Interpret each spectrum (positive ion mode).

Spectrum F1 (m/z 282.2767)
95.085=8 (C7H11+),97.101=13 (C7H13+),111.116=9 (C8H15+),114.091=9 (C6H12NO+),128.107=8 (C7H14NO+),135.116=11 (C10H15+)
149.132=11 (C11H17+),247.241=35 (C18H31+ (H2O + NH3 lost)),265.252=32 (C18H33O+ (NH3 lost)),282.278=100 (C18H36NO+ precursor)
ID: A weak lead: FA 18:1 amide, C18H35NO, [M+H]+. RT = 1 s

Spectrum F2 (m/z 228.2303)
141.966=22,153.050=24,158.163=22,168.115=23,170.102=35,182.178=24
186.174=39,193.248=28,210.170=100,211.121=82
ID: Best ion formula, uncertain: C14H30NO+. This scan alone may not settle the call. Some main peaks are unassigned, so the spectrum may be mixed. RT = 3 s

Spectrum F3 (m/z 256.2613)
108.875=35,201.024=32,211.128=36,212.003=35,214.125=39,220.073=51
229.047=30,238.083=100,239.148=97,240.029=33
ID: Best ion formula, uncertain: C16H34NO+. This scan alone may not settle the call. Some main peaks are unassigned, so the spectrum may be mixed. RT = 6 s

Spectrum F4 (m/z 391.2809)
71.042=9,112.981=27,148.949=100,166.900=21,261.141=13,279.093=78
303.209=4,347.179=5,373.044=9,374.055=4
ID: Best ion formula, uncertain: C24H39O4+. This scan alone may not settle the call. Some main peaks are unassigned, so the spectrum may be mixed. RT = 7 s

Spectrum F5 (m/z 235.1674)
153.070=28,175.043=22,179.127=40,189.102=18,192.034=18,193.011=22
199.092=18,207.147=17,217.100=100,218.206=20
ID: Formula: undetermined. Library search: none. RT = 9 s

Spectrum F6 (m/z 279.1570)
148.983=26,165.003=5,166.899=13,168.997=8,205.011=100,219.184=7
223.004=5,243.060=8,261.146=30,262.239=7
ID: Best ion formula, uncertain: C16H23O4+. Some main peaks are unassigned, so the spectrum may be mixed. RT = 11 s

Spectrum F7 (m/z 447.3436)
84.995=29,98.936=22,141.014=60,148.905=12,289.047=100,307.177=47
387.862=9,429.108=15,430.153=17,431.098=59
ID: Best ion formula, uncertain: C28H47O4+. This scan alone may not settle the call. Some main peaks are unassigned, so the spectrum may be mixed. RT = 12 s

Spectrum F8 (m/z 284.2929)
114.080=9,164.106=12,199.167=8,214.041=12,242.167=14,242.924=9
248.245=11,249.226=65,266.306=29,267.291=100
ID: The ion is C18H38NO+. Some main peaks are unassigned, so the spectrum may be mixed. RT = 14 s

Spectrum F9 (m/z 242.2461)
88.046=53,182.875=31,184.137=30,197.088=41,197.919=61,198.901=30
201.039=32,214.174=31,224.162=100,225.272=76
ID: Best ion formula, uncertain: C15H32NO+. This scan alone may not settle the call. Some main peaks are unassigned, so the spectrum may be mixed. RT = 15 s

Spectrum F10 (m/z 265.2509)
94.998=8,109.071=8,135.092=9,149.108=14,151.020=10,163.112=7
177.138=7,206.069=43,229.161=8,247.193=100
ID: The ion is C18H33O+. This scan alone may not settle the call. Some main peaks are unassigned, so the spectrum may be mixed. RT = 22 s

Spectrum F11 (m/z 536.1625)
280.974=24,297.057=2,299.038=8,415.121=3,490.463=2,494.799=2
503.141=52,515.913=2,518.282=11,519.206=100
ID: Likely siloxane background ion. This scan alone may not settle the call. RT = 27 s

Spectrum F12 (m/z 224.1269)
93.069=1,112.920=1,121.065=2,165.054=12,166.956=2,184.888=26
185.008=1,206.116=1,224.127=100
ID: Best ion formula, uncertain: C12H18NO3+. The call may need more than this one scan. RT = 28 s

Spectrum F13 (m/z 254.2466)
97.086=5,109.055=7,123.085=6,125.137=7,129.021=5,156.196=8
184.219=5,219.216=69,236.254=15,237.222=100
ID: Best ion formula, uncertain: C16H32NO+. RT = 32 s

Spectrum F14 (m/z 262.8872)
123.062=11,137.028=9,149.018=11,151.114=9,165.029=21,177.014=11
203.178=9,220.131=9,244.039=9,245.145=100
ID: Likely inorganic or metal-containing ion. This scan alone may not settle the call. RT = 35 s

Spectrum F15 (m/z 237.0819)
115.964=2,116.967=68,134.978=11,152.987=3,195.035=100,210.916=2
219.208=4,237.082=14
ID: Reads as calcium adduct ion (CaC8H21O3S+). RT = 35 s

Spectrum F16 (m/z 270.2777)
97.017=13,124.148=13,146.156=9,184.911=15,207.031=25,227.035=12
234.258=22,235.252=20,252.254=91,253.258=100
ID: Best ion formula, uncertain: C17H36NO+. This scan alone may not settle the call. Some main peaks are unassigned, so the spectrum may be mixed. RT = 40 s

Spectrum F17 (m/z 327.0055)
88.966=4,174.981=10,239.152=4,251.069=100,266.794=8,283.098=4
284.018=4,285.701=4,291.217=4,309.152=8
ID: Best ion formula, uncertain: C9H19Cl3O4P+. This scan alone may not settle the call. Some main peaks are unassigned, so the spectrum may be mixed. RT = 43 s

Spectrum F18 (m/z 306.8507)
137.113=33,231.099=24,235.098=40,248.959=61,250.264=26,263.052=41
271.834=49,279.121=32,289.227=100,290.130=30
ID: Likely inorganic or metal-containing ion. This scan alone may not settle the call. RT = 45 s

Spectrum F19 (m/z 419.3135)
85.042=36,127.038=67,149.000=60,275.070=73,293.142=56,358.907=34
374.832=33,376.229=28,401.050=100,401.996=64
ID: Best ion formula, uncertain: C26H43O4+. This scan alone may not settle the call. Some main peaks are unassigned, so the spectrum may be mixed. RT = 46 s

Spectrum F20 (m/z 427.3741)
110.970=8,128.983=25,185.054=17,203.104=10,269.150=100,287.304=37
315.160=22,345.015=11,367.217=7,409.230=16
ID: Best ion formula, uncertain: C26H51O4+. This scan alone may not settle the call. Some main peaks are unassigned, so the spectrum may be mixed. RT = 47 s

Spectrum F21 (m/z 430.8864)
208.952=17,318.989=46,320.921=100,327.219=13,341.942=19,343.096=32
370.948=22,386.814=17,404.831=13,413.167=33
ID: Likely inorganic or metal-containing ion. This scan alone may not settle the call. RT = 49 s

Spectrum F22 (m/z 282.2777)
97.092=2,142.156=3,185.125=2,199.168=3,227.218=3,247.221=4
248.241=48,265.256=16,266.248=100 (C17H32NO+ (CH4 lost))
ID: A weak lead: FA 18:1 amide, C18H35NO, [M+H]+. This scan alone may not settle the call. RT = 65 s

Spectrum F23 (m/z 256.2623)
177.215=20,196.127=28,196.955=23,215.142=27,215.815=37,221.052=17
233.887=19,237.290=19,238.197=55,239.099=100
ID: Best ion formula, uncertain: C16H34NO+. This scan alone may not settle the call. Some main peaks are unassigned, so the spectrum may be mixed. RT = 67 s

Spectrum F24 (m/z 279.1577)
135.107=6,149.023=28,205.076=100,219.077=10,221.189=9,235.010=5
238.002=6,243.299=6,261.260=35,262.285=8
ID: The ion is C16H23O4+. This scan alone may not settle the call. Some main peaks are unassigned, so the spectrum may be mixed. RT = 72 s

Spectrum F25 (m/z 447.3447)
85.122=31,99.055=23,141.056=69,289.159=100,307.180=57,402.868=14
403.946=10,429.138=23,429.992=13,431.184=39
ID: Best ion formula, uncertain: C28H47O4+. This scan alone may not settle the call. Some main peaks are unassigned, so the spectrum may be mixed. RT = 73 s

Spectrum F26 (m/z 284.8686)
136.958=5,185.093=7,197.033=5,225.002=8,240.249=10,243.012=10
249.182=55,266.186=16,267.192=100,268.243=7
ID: Likely inorganic or metal-containing ion. This scan alone may not settle the call. RT = 76 s

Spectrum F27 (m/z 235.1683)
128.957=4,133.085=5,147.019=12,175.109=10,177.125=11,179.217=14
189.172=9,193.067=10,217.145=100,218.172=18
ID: Best ion formula, uncertain: C15H23O2+. This scan alone may not settle the call. Some main peaks are unassigned, so the spectrum may be mixed. RT = 79 s

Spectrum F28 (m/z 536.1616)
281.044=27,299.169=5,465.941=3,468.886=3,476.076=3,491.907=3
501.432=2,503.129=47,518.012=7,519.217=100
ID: Likely siloxane background ion. This scan alone may not settle the call. RT = 84 s

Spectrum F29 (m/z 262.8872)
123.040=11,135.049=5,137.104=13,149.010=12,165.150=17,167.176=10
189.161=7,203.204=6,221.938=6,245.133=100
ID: Likely inorganic or metal-containing ion. This scan alone may not settle the call. RT = 90 s

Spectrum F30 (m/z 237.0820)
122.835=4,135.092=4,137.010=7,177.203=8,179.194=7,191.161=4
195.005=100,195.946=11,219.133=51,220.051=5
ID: Reads as calcium adduct ion (CaC8H21O3S+). This scan alone may not settle the call. RT = 90 s

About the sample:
Sample origin: Homo sapiens
Acquired on: LTQ Orbitrap Velos
Study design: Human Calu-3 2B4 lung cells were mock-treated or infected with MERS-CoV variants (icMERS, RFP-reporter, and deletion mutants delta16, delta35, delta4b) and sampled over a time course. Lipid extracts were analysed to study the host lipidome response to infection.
Treatment: MERS-CoV expressing RFP infection
Material: Calu-3 2B4 cells
Time: 7 hours
Method: lipidomics, positive mode
Dataset: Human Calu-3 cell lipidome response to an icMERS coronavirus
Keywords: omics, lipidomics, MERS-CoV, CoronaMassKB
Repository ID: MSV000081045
